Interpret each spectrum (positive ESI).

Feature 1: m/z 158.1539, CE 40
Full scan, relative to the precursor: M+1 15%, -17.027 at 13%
158.154 100 C9H20NO+ precursor
134.972 6
116.962 8
114.111 4
114.091 30 C6H12NO+ (C3H8 lost)
112.111 1 C7H14N+ (C2H6O lost)
112.076 8
102.091 28 C5H12NO+ (C4H8 lost)
99.008 3
98.097 2 C6H12N+ (C3H8O lost)
97.084 2
93.946 2
88.039 17
86.066 1
75.935 7
72.081 13 C4H10N+ (C5H10O lost)
70.065 2 C4H8N+ (C5H12O lost)
70.029 1
69.034 2 C4H5O+ (C5H15N lost)
60.044 1 C2H6NO+ (C7H14 lost)
58.065 5 C3H8N+
57.070 7 C4H9+
Best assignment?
Likely formula C9H19NO ([M+H]+, ion C9H20NO+). Retention 4.2 min.

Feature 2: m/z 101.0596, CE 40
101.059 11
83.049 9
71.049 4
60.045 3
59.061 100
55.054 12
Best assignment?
Ion formula C5H9O2+; adduct and structure open. May be an in-source fragment. Some main peaks are unassigned, so the spectrum may be mixed. The spectrum may be mixed. Retention 4.2 min.

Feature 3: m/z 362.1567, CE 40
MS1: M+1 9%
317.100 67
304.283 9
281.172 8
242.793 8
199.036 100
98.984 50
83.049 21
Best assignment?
Ranked ion formulas (unconfirmed): C12H29NO9P+, score 0.38. By mass alone: 83.049 C5H7O+. Retention 4.2 min.

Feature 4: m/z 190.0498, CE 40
149.023 100 C8H5O3+ (C2H3N lost)
121.039 3
121.028 11 C7H5O2+ (C3H3NO lost)
116.071 22
98.060 13
70.065 2
65.039 3
What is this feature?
Tentative composition C10H8NO3+. The spectrum may be mixed. Retention 4.2 min.

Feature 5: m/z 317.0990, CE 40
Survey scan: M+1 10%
317.099 22 C10H22O9P+ precursor
227.839 3
199.036 100 C5H12O6P+
151.015 3
101.060 4
98.984 47 H4O4P+
83.049 17 C5H7O+
71.049 12 C4H7O+
55.054 3
Identity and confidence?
Likely formula C10H21O9P ([M+H]+, ion C10H22O9P+). Class: Organic phosphoric acids and derivatives. Retention 4.2 min.
Candidates, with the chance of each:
O=P(O)(OCC(CO)(CO)CO)OCC1(CO)COC1 as [M+H]+ (in silico): 5%
O=P1(OCC(CO)(CO)CO)OCC(CO)(CO)CO1 as [M+H]+ (in silico): 4%
O=P(O)(OCC(CO)(CO)CO)OCC(CO)(CO)CO as [M+H-H2O]+: 4%
not listed: 87%

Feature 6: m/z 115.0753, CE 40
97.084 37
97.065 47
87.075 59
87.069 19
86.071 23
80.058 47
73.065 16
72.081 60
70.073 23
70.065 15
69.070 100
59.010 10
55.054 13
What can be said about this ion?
Mass differences fit H2O to 97.065, CH2O2 to 69.070. By mass alone: 97.065 C6H9O+, 86.071 C3H8N3+, 73.065 C4H9O+, 70.065 C4H8N+, 69.070 C5H9+, 55.054 C4H7+. Possible markers: 70.065 (proline immonium). The spectrum may be mixed. Retention 4.2 min.

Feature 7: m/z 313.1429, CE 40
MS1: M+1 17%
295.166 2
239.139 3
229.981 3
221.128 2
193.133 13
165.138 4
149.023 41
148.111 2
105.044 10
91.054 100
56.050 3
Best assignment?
By mass alone: 105.044 C6H5N2+, 91.054 C7H7+. Possible markers: 91.054 (benzyl or tropylium). Retention 4.2 min.

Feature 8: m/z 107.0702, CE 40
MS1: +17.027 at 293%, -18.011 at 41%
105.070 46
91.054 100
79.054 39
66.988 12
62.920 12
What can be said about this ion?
Ion formula C4H11O3+; adduct and structure open. This scan alone may not settle the call. Some main peaks are unassigned, so the spectrum may be mixed. Retention 4.2 min.

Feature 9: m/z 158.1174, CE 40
158.117 100 C8H16NO2+ precursor
134.972 18
116.962 28
114.091 82 C6H12NO+ (C2H4O lost)
112.075 18 C6H10NO+ (C2H6O lost)
102.091 72 C5H12NO+ (C3H4O lost)
99.008 6
98.096 5 C6H12N+ (C2H4O2 lost)
95.085 7 C7H11+ (CH5NO2 lost)
93.946 7
88.039 37 C3H6NO2+ (C5H10 lost)
75.935 20
72.081 30 C4H10N+ (C4H6O2 lost)
70.065 8 C4H8N+ (C4H8O2 lost)
70.029 4 C3H4NO+ (C5H12O lost)
58.065 18 C3H8N+
57.070 25 C4H9+
What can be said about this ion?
Likely formula C8H15NO2 ([M+H]+, ion C8H16NO2+). The spectrum may be mixed. Retention 4.2 min.

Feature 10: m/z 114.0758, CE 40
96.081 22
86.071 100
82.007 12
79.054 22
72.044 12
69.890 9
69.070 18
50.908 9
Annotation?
By mass alone: 86.071 C3H8N3+. The spectrum may be mixed. Retention 4.2 min.

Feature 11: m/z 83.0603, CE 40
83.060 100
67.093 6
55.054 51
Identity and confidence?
Ion formula C4H7N2+; adduct and structure open. This scan alone may not settle the call. Retention 4.3 min.

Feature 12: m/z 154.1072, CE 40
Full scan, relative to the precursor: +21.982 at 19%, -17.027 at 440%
137.080 57 C5H13O4+ (NH3 lost)
119.070 100 C5H11O3+ (H2O + NH3 lost)
113.000 20
101.060 19 C5H9O2+ (2 H2O + NH3 lost)
83.049 28 C5H7O+ (H9NO3 lost)
81.070 12
71.049 64 C4H7O+ (CH9NO3 lost)
62.078 10
Identity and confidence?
[M+NH4]+ of C5H12O4, probably Pentaerythritol, OCC(CO)(CO)CO. Class: Organooxygen compounds. Retention 4.3 min.
Candidates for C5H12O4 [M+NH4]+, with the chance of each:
Pentaerythritol, OCC(CO)(CO)CO: 73%
2-Methylerythritol, CC(O)(CO)C(O)CO: 3%
not listed: 24%

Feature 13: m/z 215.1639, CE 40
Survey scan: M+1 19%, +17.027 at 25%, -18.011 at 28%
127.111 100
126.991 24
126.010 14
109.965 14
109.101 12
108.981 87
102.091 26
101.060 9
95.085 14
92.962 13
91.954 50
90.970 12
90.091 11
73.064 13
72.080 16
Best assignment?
Tentative composition C12H23O3+. Retention 4.3 min.

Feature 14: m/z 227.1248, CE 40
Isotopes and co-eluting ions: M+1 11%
114.066 100 C4H8N3O+
86.071 2
What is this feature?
Ion formula C8H15N6O2+; adduct and structure open. This scan alone may not settle the call. Retention 4.3 min.

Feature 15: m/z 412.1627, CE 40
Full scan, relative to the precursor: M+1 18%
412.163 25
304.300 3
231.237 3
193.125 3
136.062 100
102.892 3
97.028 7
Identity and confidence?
By mass alone: 136.062 C5H6N5+, 97.028 C5H5O2+. Possible markers: 136.062 (protonated adenine). Retention 4.3 min.

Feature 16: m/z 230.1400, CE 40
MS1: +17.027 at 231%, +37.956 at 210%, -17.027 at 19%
230.140 100 C12H16N5+ precursor
206.775 2
148.087 34 C8H10N3+ (C4H6N2 lost)
117.927 2
107.060 3 C6H7N2+
86.973 1
58.065 5 C3H8N+
Best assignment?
Tentative composition C12H16N5+. Retention 4.3 min.

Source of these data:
MS platform: Thermo Q Exactive HF-X Orbitrap
Sample: method: data-dependent MS/MS, positive mode; run type: pooled QC; material: Brain; chromatography: HILIC; SeQuant ZIC- pHILIC (150 x 2.1mm,5um)
Data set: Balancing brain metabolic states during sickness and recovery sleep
